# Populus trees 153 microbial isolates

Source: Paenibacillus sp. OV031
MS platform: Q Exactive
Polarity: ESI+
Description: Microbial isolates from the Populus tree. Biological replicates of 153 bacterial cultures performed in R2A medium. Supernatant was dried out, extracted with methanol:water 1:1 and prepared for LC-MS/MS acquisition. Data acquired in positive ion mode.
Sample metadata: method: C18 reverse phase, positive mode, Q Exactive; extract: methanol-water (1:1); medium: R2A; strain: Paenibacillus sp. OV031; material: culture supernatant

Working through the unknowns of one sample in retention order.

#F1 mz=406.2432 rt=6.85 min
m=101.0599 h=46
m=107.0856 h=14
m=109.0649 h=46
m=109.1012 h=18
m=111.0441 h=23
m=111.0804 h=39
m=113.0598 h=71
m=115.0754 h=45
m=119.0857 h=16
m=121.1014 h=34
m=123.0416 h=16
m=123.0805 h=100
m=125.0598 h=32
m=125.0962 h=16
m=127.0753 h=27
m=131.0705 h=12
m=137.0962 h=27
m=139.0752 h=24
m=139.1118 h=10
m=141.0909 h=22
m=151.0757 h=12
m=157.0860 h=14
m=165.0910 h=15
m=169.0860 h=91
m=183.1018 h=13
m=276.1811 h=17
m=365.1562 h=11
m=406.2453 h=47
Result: C19H36NO8+; most likely C19H32O8 as [M+NH4]+. No structure assigned. (p = 0.89).
Peaks: 406.2453 = C19H36NO8+ precursor; 276.1811 = C13H26NO5+; 183.1018 = C10H15O3+; 169.0860 = C9H13O3+; 165.0910 = C10H13O2+; 157.0860 = C8H13O3+; 151.0757 = C9H11O2+; 141.0909 = C8H13O2+; 139.1118 = C9H15O+; 139.0752 = C8H11O2+; 137.0962 = C9H13O+; 131.0705 = C6H11O3+; 127.0753 = C7H11O2+; 125.0962 = C8H13O+; 125.0598 = C7H9O2+; 123.0805 = C8H11O+; 121.1014 = C9H13+; 119.0857 = C9H11+; 115.0754 = C6H11O2+; 113.0598 = C6H9O2+; 111.0804 = C7H11O+; 111.0441 = C6H7O2+; 109.1012 = C8H13+; 109.0649 = C7H9O+; 107.0856 = C8H11+; 101.0599 = C5H9O2+

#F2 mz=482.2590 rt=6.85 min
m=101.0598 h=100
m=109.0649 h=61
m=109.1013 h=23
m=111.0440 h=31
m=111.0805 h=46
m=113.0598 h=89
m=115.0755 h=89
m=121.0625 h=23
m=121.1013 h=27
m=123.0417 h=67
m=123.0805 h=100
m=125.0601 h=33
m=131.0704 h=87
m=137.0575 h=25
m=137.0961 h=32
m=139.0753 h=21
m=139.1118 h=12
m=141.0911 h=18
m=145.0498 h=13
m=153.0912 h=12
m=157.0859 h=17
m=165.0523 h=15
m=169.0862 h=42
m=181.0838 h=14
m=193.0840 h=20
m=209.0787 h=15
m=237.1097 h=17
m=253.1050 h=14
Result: Ion formula probably C21H40NO11+. The call may need more than this one scan. (p = 0.56).
Peaks: 169.0862 = C9H13O3+; 157.0859 = C8H13O3+; 153.0912 = C9H13O2+; 145.0498 = C6H9O4+; 141.0911 = C8H13O2+; 139.1118 = C9H15O+; 139.0753 = C8H11O2+; 137.0961 = C9H13O+; 131.0704 = C6H11O3+; 125.0601 = C7H9O2+; 123.0805 = C8H11O+; 121.1013 = C9H13+; 115.0755 = C6H11O2+; 113.0598 = C6H9O2+; 111.0805 = C7H11O+; 111.0440 = C6H7O2+; 109.1013 = C8H13+; 109.0649 = C7H9O+; 101.0598 = C5H9O2+

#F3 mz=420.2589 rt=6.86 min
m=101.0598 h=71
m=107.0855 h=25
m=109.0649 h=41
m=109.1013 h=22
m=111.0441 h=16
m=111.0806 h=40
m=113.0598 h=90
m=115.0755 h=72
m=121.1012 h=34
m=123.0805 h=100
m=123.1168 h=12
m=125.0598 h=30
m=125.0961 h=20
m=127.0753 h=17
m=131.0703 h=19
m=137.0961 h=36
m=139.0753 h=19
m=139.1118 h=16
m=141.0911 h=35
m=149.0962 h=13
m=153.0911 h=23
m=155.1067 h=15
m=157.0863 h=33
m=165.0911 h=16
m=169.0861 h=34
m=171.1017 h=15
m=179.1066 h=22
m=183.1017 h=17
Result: C20H38NO8+; most likely C20H34O8 as [M+NH4]+. No structure assigned. (p = 0.89).
Peaks: 183.1017 = C10H15O3+; 179.1066 = C11H15O2+; 171.1017 = C9H15O3+; 169.0861 = C9H13O3+; 165.0911 = C10H13O2+; 157.0863 = C8H13O3+; 155.1067 = C9H15O2+; 153.0911 = C9H13O2+; 149.0962 = C10H13O+; 141.0911 = C8H13O2+; 139.1118 = C9H15O+; 139.0753 = C8H11O2+; 137.0961 = C9H13O+; 131.0703 = C6H11O3+; 127.0753 = C7H11O2+; 125.0961 = C8H13O+; 125.0598 = C7H9O2+; 123.1168 = C9H15+; 123.0805 = C8H11O+; 121.1012 = C9H13+; 115.0755 = C6H11O2+; 113.0598 = C6H9O2+; 111.0806 = C7H11O+; 111.0441 = C6H7O2+; 109.1013 = C8H13+; 109.0649 = C7H9O+; 107.0855 = C8H11+; 101.0598 = C5H9O2+

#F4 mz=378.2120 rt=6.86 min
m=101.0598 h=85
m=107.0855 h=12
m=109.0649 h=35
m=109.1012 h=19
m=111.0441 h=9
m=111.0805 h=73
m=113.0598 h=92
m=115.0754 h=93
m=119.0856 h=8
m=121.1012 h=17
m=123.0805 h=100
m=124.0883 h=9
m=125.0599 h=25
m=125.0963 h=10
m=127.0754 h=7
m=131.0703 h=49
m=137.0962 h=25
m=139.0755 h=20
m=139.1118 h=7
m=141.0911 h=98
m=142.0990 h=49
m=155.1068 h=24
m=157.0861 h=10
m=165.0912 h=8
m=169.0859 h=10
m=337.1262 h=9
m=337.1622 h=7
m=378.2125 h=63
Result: Ion formula probably C17H32NO8+. (p = 0.58).
Peaks: 378.2125 = C17H32NO8+ precursor; 169.0859 = C9H13O3+; 165.0912 = C10H13O2+; 157.0861 = C8H13O3+; 155.1068 = C9H15O2+; 141.0911 = C8H13O2+; 139.1118 = C9H15O+; 139.0755 = C8H11O2+; 137.0962 = C9H13O+; 131.0703 = C6H11O3+; 127.0754 = C7H11O2+; 125.0963 = C8H13O+; 125.0599 = C7H9O2+; 123.0805 = C8H11O+; 121.1012 = C9H13+; 119.0856 = C9H11+; 115.0754 = C6H11O2+; 113.0598 = C6H9O2+; 111.0805 = C7H11O+; 111.0441 = C6H7O2+; 109.1012 = C8H13+; 109.0649 = C7H9O+; 107.0855 = C8H11+; 101.0598 = C5H9O2+

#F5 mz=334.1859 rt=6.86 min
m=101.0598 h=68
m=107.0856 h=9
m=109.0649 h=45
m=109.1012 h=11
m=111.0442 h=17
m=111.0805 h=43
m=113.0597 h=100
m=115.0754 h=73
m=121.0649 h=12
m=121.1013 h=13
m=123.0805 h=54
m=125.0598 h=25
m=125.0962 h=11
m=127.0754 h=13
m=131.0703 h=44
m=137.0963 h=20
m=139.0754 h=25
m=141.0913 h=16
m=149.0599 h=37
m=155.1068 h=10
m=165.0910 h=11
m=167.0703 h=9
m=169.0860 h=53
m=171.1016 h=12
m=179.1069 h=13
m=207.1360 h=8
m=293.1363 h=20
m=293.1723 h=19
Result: C15H28NO7+; most likely C15H24O7 as [M+NH4]+. No structure assigned. (p = 0.88).
Peaks: 179.1069 = C11H15O2+; 171.1016 = C9H15O3+; 169.0860 = C9H13O3+; 167.0703 = C9H11O3+; 165.0910 = C10H13O2+; 155.1068 = C9H15O2+; 149.0599 = C9H9O2+; 141.0913 = C8H13O2+; 139.0754 = C8H11O2+; 137.0963 = C9H13O+; 131.0703 = C6H11O3+; 127.0754 = C7H11O2+; 125.0962 = C8H13O+; 125.0598 = C7H9O2+; 123.0805 = C8H11O+; 121.1013 = C9H13+; 121.0649 = C8H9O+; 115.0754 = C6H11O2+; 113.0597 = C6H9O2+; 111.0805 = C7H11O+; 111.0442 = C6H7O2+; 109.1012 = C8H13+; 109.0649 = C7H9O+; 107.0856 = C8H11+; 101.0598 = C5H9O2+

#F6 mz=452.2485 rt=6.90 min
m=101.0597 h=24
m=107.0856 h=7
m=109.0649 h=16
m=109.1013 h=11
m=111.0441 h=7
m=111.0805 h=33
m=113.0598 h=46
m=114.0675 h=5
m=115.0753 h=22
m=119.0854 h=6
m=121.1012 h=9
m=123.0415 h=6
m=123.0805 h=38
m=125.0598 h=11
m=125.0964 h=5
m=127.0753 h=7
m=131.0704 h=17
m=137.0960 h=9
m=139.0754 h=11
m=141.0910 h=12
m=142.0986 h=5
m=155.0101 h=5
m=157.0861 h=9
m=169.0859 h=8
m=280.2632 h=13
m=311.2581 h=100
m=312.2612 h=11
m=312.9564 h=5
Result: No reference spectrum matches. Ranked ion formulas (unconfirmed): C20H38NO10+ (96% of fragment height). If right, neutral C20H34O10, [M+NH4]+. Assuming C20H38NO10+: assigned ions: 311.2581 C19H35O3+, 169.0859 C9H13O3+, 157.0861 C8H13O3+, 141.0910 C8H13O2+, 139.0754 C8H11O2+, 137.0960 C9H13O+, 131.0704 C6H11O3+, 127.0753 C7H11O2+, 125.0964 C8H13O+, 125.0598 C7H9O2+, 123.0805 C8H11O+, 121.1012 C9H13+, 119.0854 C9H11+, 115.0753 C6H11O2+, 113.0598 C6H9O2+, 111.0805 C7H11O+, 111.0441 C6H7O2+, 109.1013 C8H13+, 109.0649 C7H9O+, 107.0856 C8H11+, 101.0597 C5H9O2+.

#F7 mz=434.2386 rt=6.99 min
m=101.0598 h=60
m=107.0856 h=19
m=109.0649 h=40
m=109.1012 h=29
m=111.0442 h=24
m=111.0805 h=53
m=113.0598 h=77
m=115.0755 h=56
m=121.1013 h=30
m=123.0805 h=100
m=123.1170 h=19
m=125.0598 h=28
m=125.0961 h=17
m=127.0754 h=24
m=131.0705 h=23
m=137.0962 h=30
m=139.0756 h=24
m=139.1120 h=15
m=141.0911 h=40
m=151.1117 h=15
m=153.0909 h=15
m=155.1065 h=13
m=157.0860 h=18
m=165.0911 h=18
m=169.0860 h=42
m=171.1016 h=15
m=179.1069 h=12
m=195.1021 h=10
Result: Ion formula probably C20H36NO9+. (p = 0.75).
Peaks: 195.1021 = C11H15O3+; 179.1069 = C11H15O2+; 171.1016 = C9H15O3+; 169.0860 = C9H13O3+; 165.0911 = C10H13O2+; 157.0860 = C8H13O3+; 155.1065 = C9H15O2+; 153.0909 = C9H13O2+; 151.1117 = C10H15O+; 141.0911 = C8H13O2+; 139.1120 = C9H15O+; 139.0756 = C8H11O2+; 137.0962 = C9H13O+; 131.0705 = C6H11O3+; 127.0754 = C7H11O2+; 125.0961 = C8H13O+; 125.0598 = C7H9O2+; 123.1170 = C9H15+; 123.0805 = C8H11O+; 121.1013 = C9H13+; 115.0755 = C6H11O2+; 113.0598 = C6H9O2+; 111.0805 = C7H11O+; 111.0442 = C6H7O2+; 109.1012 = C8H13+; 109.0649 = C7H9O+; 107.0856 = C8H11+; 101.0598 = C5H9O2+

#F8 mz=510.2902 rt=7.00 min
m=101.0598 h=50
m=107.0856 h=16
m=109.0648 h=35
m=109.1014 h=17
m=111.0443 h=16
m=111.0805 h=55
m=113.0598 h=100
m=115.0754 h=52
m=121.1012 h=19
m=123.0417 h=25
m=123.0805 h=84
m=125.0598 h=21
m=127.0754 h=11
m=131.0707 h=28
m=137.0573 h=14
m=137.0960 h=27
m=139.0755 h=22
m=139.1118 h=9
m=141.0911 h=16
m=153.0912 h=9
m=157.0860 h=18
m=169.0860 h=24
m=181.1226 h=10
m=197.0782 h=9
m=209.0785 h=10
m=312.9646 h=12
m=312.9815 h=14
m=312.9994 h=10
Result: Ion formula probably C23H44NO11+. This ion alone may not settle the call. (p = 0.65).
Peaks: 181.1226 = C11H17O2+; 169.0860 = C9H13O3+; 157.0860 = C8H13O3+; 153.0912 = C9H13O2+; 141.0911 = C8H13O2+; 139.1118 = C9H15O+; 139.0755 = C8H11O2+; 137.0960 = C9H13O+; 131.0707 = C6H11O3+; 127.0754 = C7H11O2+; 125.0598 = C7H9O2+; 123.0805 = C8H11O+; 121.1012 = C9H13+; 115.0754 = C6H11O2+; 113.0598 = C6H9O2+; 111.0805 = C7H11O+; 111.0443 = C6H7O2+; 109.1014 = C8H13+; 109.0648 = C7H9O+; 107.0856 = C8H11+; 101.0598 = C5H9O2+

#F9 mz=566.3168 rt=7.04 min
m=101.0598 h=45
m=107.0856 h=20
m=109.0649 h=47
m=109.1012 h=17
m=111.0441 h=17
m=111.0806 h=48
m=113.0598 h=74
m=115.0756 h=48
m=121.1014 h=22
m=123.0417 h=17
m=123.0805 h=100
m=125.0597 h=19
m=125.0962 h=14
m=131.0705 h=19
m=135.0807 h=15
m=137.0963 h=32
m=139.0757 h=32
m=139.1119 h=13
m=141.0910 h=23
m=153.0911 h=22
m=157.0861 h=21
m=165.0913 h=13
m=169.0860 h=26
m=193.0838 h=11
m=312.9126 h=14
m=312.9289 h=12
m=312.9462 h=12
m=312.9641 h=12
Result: C26H48NO12+; most likely C26H44O12 as [M+NH4]+. No structure assigned. (p = 0.71).
Peaks: 169.0860 = C9H13O3+; 165.0913 = C10H13O2+; 157.0861 = C8H13O3+; 153.0911 = C9H13O2+; 141.0910 = C8H13O2+; 139.1119 = C9H15O+; 139.0757 = C8H11O2+; 137.0963 = C9H13O+; 135.0807 = C9H11O+; 131.0705 = C6H11O3+; 125.0962 = C8H13O+; 125.0597 = C7H9O2+; 123.0805 = C8H11O+; 121.1014 = C9H13+; 115.0756 = C6H11O2+; 113.0598 = C6H9O2+; 111.0806 = C7H11O+; 111.0441 = C6H7O2+; 109.1012 = C8H13+; 109.0649 = C7H9O+; 107.0856 = C8H11+; 101.0598 = C5H9O2+

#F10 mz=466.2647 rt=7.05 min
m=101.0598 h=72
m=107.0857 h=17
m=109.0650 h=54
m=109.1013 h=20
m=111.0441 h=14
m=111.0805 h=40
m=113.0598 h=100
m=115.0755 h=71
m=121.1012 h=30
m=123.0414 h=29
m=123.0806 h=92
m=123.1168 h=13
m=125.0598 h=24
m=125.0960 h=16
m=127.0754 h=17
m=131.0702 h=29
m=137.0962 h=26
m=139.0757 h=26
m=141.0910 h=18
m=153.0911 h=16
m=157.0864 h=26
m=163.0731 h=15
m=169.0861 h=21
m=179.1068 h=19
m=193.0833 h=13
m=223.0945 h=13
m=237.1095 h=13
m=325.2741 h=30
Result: C21H40NO10+; most likely C21H36O10 as [M+NH4]+. No structure assigned. (p = 0.89).
Peaks: 325.2741 = C20H37O3+; 179.1068 = C11H15O2+; 169.0861 = C9H13O3+; 157.0864 = C8H13O3+; 153.0911 = C9H13O2+; 141.0910 = C8H13O2+; 139.0757 = C8H11O2+; 137.0962 = C9H13O+; 131.0702 = C6H11O3+; 127.0754 = C7H11O2+; 125.0960 = C8H13O+; 125.0598 = C7H9O2+; 123.1168 = C9H15+; 123.0806 = C8H11O+; 121.1012 = C9H13+; 115.0755 = C6H11O2+; 113.0598 = C6H9O2+; 111.0805 = C7H11O+; 111.0441 = C6H7O2+; 109.1013 = C8H13+; 109.0650 = C7H9O+; 107.0857 = C8H11+; 101.0598 = C5H9O2+

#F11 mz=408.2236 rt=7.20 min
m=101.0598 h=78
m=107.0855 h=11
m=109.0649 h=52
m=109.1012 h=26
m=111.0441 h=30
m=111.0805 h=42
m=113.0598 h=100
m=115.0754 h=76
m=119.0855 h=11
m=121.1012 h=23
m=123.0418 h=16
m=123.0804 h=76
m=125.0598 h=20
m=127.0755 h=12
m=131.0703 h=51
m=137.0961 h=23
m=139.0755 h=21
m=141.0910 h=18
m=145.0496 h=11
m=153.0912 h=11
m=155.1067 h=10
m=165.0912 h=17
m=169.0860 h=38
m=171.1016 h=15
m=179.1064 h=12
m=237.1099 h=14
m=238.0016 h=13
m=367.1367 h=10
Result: C18H34NO9+; most likely C18H30O9 as [M+NH4]+. No structure assigned. (p = 0.75).
Peaks: 179.1064 = C11H15O2+; 171.1016 = C9H15O3+; 169.0860 = C9H13O3+; 165.0912 = C10H13O2+; 155.1067 = C9H15O2+; 153.0912 = C9H13O2+; 145.0496 = C6H9O4+; 141.0910 = C8H13O2+; 139.0755 = C8H11O2+; 137.0961 = C9H13O+; 131.0703 = C6H11O3+; 127.0755 = C7H11O2+; 125.0598 = C7H9O2+; 123.0804 = C8H11O+; 121.1012 = C9H13+; 119.0855 = C9H11+; 115.0754 = C6H11O2+; 113.0598 = C6H9O2+; 111.0805 = C7H11O+; 111.0441 = C6H7O2+; 109.1012 = C8H13+; 109.0649 = C7H9O+; 107.0855 = C8H11+; 101.0598 = C5H9O2+

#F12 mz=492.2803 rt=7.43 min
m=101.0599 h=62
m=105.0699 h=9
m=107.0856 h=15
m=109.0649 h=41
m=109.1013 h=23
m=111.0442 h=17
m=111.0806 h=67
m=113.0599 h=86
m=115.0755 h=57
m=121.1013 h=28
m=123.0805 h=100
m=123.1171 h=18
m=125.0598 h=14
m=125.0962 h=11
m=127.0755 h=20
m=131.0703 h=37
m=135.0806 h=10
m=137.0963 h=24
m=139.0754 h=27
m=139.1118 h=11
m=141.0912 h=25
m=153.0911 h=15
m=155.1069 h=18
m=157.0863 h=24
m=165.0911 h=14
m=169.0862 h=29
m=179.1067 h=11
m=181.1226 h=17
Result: C23H42NO10+; most likely C23H38O10 as [M+NH4]+. No structure assigned. (p = 0.86).
Peaks: 181.1226 = C11H17O2+; 179.1067 = C11H15O2+; 169.0862 = C9H13O3+; 165.0911 = C10H13O2+; 157.0863 = C8H13O3+; 155.1069 = C9H15O2+; 153.0911 = C9H13O2+; 141.0912 = C8H13O2+; 139.1118 = C9H15O+; 139.0754 = C8H11O2+; 137.0963 = C9H13O+; 135.0806 = C9H11O+; 131.0703 = C6H11O3+; 127.0755 = C7H11O2+; 125.0962 = C8H13O+; 125.0598 = C7H9O2+; 123.1171 = C9H15+; 123.0805 = C8H11O+; 121.1013 = C9H13+; 115.0755 = C6H11O2+; 113.0599 = C6H9O2+; 111.0806 = C7H11O+; 111.0442 = C6H7O2+; 109.1013 = C8H13+; 109.0649 = C7H9O+; 107.0856 = C8H11+; 105.0699 = C8H9+; 101.0599 = C5H9O2+

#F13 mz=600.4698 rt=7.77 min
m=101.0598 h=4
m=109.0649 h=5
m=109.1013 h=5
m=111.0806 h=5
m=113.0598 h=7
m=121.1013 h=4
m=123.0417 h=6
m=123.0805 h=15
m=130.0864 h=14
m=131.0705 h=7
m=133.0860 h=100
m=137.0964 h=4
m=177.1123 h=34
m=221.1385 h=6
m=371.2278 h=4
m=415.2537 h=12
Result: [M+NH4]+ of C30H62O10; probably Polidocanol, CCCCCCCCCCCCOCCOCCOCCOCCOCCOCCOCCOCCOCCO or a near isomer. (p = 0.73).
Peaks: 415.2537 = C18H39O10+; 371.2278 = C16H35O9+; 221.1385 = C10H21O5+; 177.1123 = C8H17O4+; 137.0964 = C9H13O+; 133.0860 = C6H13O3+; 131.0705 = C6H11O3+; 123.0805 = C8H11O+; 121.1013 = C9H13+; 113.0598 = C6H9O2+; 111.0806 = C7H11O+; 109.1013 = C8H13+; 109.0649 = C7H9O+; 101.0598 = C5H9O2+
Structure candidates for C30H62O10 [M+NH4]+, most likely first: Polidocanol, CCCCCCCCCCCCOCCOCCOCCOCCOCCOCCOCCOCCOCCO, p=0.73; none of these, p=0.27

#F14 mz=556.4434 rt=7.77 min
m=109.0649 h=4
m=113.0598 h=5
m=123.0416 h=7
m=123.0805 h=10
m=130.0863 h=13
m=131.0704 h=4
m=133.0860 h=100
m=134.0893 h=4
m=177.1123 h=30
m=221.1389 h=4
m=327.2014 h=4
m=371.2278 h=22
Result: [M+NH4]+ of C28H58O9; a weak lead is Octaethylene glycol monododecyl ether, CCCCCCCCCCCCOCCOCCOCCOCCOCCOCCOCCOCCO or something close to it. (p = 0.65).
Peaks: 371.2278 = C16H35O9+; 327.2014 = C14H31O8+; 221.1389 = C10H21O5+; 177.1123 = C8H17O4+; 133.0860 = C6H13O3+; 131.0704 = C6H11O3+; 123.0805 = C8H11O+; 113.0598 = C6H9O2+; 109.0649 = C7H9O+
Structure candidates for C28H58O9 [M+NH4]+, most likely first: Octaethylene glycol monododecyl ether, CCCCCCCCCCCCOCCOCCOCCOCCOCCOCCOCCOCCO, p=0.65; none of these, p=0.35

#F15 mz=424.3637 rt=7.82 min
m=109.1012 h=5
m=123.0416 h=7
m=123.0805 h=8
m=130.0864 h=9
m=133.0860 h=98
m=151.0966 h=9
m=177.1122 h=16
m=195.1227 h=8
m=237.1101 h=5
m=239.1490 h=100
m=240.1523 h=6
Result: [M+NH4]+ of C22H46O6; probably Laureth-5, CCCCCCCCCCCCOCCOCCOCCOCCOCCO or a near isomer. (p = 0.78).
Peaks: 239.1490 = C10H23O6+; 195.1227 = C8H19O5+; 151.0966 = C6H15O4+; 123.0805 = C8H11O+; 109.1012 = C8H13+
Structure candidates for C22H46O6 [M+NH4]+, most likely first: Laureth-5, CCCCCCCCCCCCOCCOCCOCCOCCOCCO, p=0.43; CCCCCCCCCCC(C)OCCOCCOCCOCCOCCO, p=0.17; CCCCCCCCCC(CC)OCCOCCOCCOCCOCCO, p=0.04; CCCCCCCC(CCCC)OCCOCCOCCOCCOCCO, p=0.03; none of these, p=0.33

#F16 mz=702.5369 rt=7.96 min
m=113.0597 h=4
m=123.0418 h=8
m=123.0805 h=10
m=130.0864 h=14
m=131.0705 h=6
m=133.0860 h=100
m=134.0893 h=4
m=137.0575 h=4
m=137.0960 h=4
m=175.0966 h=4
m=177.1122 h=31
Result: C35H76NO12+; most likely C35H72O12 as [M+NH4]+. No structure assigned. (p = 0.74).
Peaks: 177.1122 = C8H17O4+; 175.0966 = C8H15O4+; 137.0960 = C9H13O+; 133.0860 = C6H13O3+; 131.0705 = C6H11O3+; 123.0805 = C8H11O+; 113.0597 = C6H9O2+
Structure candidates for C35H72O12 [M+NH4]+, most likely first: CCCCCCCCCCCCCOCCOCCOCCOCCOCCOCCOCCOCCOCCOCCOCCO, p=0.18; CC(C)CCCCCCCCCCOCCOCCOCCOCCOCCOCCOCCOCCOCCOCCOCCO, p=0.05; none of these, p=0.77

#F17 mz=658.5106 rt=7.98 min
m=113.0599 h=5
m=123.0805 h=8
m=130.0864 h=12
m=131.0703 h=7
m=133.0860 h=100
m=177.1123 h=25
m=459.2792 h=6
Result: C33H72NO11+; most likely C33H68O11 as [M+NH4]+. No structure assigned. (p = 0.73).
Peaks: 459.2792 = C20H43O11+; 177.1123 = C8H17O4+; 133.0860 = C6H13O3+; 131.0703 = C6H11O3+; 123.0805 = C8H11O+; 113.0599 = C6H9O2+
Structure candidates for C33H68O11 [M+NH4]+, most likely first: CCCCCCCCCCCC(C)OCCOCCOCCOCCOCCOCCOCCOCCOCCOCCO, p=0.15; C13-Alcohol-10-ethoxylate, CCCCCCCCCCCCCOCCOCCOCCOCCOCCOCCOCCOCCOCCOCCO, p=0.10; none of these, p=0.75

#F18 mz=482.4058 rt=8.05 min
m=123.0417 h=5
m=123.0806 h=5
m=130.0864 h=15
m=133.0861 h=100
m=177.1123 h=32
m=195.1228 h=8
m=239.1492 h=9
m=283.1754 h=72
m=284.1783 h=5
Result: C25H56NO7+; most likely C25H52O7 as [M+NH4]+. No structure assigned. (p = 0.89).
Peaks: 283.1754 = C12H27O7+; 239.1492 = C10H23O6+; 195.1228 = C8H19O5+; 123.0806 = C8H11O+
Structure candidates for C25H52O7 [M+NH4]+, most likely first: CCCCCCCCCCCCCOCCOCCOCCOCCOCCOCCO, p=0.24; CCCCCCCCCCCC(C)OCCOCCOCCOCCOCCOCCO (in silico), p=0.08; none of these, p=0.68

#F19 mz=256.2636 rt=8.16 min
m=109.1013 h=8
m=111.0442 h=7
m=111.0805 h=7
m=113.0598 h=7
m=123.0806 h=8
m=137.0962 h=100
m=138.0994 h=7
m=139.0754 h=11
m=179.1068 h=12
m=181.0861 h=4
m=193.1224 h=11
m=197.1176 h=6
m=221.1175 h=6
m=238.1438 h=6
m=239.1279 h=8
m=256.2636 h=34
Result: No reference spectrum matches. Ranked ion formulas (unconfirmed): C16H34NO+ (38% of fragment height).
